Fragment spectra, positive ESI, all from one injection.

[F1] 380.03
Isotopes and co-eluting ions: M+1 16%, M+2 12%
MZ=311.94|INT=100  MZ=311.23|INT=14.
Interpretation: Likely inorganic or metal-containing ion. (p = 0.80). Retention time: 2382 s. Collision energy 35.

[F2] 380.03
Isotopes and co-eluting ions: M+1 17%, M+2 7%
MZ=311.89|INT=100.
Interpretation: Likely inorganic or metal-containing ion. This scan alone may not settle the call. (p = 0.78). Retention time: 2536 s. Collision energy 35.

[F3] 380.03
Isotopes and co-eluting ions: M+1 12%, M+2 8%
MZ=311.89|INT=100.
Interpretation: Likely inorganic or metal-containing ion. This scan alone may not settle the call. (p = 0.78). Retention time: 2451 s. Collision energy 35.

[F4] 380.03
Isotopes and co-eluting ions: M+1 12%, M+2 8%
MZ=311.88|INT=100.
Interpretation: Likely inorganic or metal-containing ion. This scan alone may not settle the call. (p = 0.78). Retention time: 2530 s. Collision energy 35.

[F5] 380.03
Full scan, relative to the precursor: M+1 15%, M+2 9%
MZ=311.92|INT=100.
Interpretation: Likely inorganic or metal-containing ion. This scan alone may not settle the call. (p = 0.78). Retention time: 2441 s. Collision energy 35.

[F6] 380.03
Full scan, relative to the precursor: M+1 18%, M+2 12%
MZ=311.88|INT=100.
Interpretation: Likely inorganic or metal-containing ion. This scan alone may not settle the call. (p = 0.78). Retention time: 2397 s. Collision energy 35.

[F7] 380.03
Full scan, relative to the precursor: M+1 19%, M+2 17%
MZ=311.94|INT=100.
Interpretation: Likely inorganic or metal-containing ion. This scan alone may not settle the call. (p = 0.78). Retention time: 2390 s. Collision energy 35.

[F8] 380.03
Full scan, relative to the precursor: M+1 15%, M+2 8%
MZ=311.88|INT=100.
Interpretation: Likely inorganic or metal-containing ion. This scan alone may not settle the call. (p = 0.78). Retention time: 2381 s. Collision energy 35.

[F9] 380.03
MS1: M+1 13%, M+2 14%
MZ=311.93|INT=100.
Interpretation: Likely inorganic or metal-containing ion. This scan alone may not settle the call. (p = 0.78). Retention time: 2434 s. Collision energy 35.

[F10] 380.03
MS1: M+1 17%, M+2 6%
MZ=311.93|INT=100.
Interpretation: Likely inorganic or metal-containing ion. This scan alone may not settle the call. (p = 0.78). Retention time: 2516 s. Collision energy 35.

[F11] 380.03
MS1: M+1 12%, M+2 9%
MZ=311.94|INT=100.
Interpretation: Likely inorganic or metal-containing ion. This scan alone may not settle the call. (p = 0.78). Retention time: 2515 s. Collision energy 35.

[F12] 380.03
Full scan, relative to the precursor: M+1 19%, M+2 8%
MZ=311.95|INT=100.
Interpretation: Likely inorganic or metal-containing ion. This scan alone may not settle the call. (p = 0.78). Retention time: 2553 s. Collision energy 35.

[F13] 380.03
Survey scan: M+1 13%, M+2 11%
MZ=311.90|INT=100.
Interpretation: Likely inorganic or metal-containing ion. This scan alone may not settle the call. (p = 0.78). Retention time: 2450 s. Collision energy 35.

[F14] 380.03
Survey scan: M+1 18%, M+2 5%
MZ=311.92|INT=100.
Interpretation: Likely inorganic or metal-containing ion. This scan alone may not settle the call. (p = 0.78). Retention time: 2384 s. Collision energy 35.

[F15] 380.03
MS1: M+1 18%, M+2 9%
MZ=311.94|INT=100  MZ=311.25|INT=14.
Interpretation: Likely inorganic or metal-containing ion. This scan alone may not settle the call. (p = 0.78). Retention time: 2429 s. Collision energy 35.

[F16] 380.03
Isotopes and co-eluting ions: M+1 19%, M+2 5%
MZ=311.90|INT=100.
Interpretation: Likely inorganic or metal-containing ion. This scan alone may not settle the call. (p = 0.78). Retention time: 2438 s. Collision energy 35.

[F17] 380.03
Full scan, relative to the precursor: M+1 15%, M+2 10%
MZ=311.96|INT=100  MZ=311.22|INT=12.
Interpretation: Likely inorganic or metal-containing ion. This scan alone may not settle the call. (p = 0.78). Retention time: 2549 s. Collision energy 35.

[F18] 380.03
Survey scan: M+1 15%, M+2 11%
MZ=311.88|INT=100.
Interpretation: Likely inorganic or metal-containing ion. This scan alone may not settle the call. (p = 0.78). Retention time: 2537 s. Collision energy 35.

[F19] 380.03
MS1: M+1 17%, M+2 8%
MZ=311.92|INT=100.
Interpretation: Likely inorganic or metal-containing ion. This scan alone may not settle the call. (p = 0.78). Retention time: 2534 s. Collision energy 35.

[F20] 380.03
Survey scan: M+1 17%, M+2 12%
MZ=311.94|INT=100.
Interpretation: Likely inorganic or metal-containing ion. This scan alone may not settle the call. (p = 0.78). Retention time: 2404 s. Collision energy 35.

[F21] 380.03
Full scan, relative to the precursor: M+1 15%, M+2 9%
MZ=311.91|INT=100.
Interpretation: Likely inorganic or metal-containing ion. This scan alone may not settle the call. (p = 0.78). Retention time: 2432 s. Collision energy 35.

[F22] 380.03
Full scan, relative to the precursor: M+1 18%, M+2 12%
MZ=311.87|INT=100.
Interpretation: Likely inorganic or metal-containing ion. This scan alone may not settle the call. (p = 0.78). Retention time: 2532 s. Collision energy 35.

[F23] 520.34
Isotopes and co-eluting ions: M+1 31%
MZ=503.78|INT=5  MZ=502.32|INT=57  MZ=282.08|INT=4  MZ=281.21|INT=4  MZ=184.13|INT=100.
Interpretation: Tentative composition C26H51NO7P+. This scan alone may not settle the call. Retention time: 2361 s. Collision energy 35.

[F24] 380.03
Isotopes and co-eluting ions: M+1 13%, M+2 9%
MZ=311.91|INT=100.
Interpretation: Likely inorganic or metal-containing ion. This scan alone may not settle the call. (p = 0.78). Retention time: 2454 s. Collision energy 35.

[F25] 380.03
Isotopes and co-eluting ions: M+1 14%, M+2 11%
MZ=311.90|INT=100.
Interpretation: Likely inorganic or metal-containing ion. This scan alone may not settle the call. (p = 0.78). Retention time: 2518 s. Collision energy 35.

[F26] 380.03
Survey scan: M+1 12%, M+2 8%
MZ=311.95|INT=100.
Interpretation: Likely inorganic or metal-containing ion. This scan alone may not settle the call. (p = 0.78). Retention time: 2398 s. Collision energy 35.

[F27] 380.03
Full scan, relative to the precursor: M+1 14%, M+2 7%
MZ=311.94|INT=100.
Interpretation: Likely inorganic or metal-containing ion. This scan alone may not settle the call. (p = 0.78). Retention time: 2377 s. Collision energy 35.

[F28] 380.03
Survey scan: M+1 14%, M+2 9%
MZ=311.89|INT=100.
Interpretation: Likely inorganic or metal-containing ion. This scan alone may not settle the call. (p = 0.78). Retention time: 2448 s. Collision energy 35.

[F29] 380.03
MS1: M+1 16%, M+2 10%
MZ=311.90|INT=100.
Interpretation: Likely inorganic or metal-containing ion. This scan alone may not settle the call. (p = 0.78). Retention time: 2446 s. Collision energy 35.

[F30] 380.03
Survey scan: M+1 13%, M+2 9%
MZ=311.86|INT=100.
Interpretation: Likely inorganic or metal-containing ion. This scan alone may not settle the call. (p = 0.78). Retention time: 2551 s. Collision energy 35.

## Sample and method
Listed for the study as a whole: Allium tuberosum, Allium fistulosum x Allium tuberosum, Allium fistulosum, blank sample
Mass spectrometer: LTQ-FT (Thermo Fisher Scientific)
Sample metadata: cultivar: Kinumidori; organism: Allium tuberosum; tissue: leaf
Project: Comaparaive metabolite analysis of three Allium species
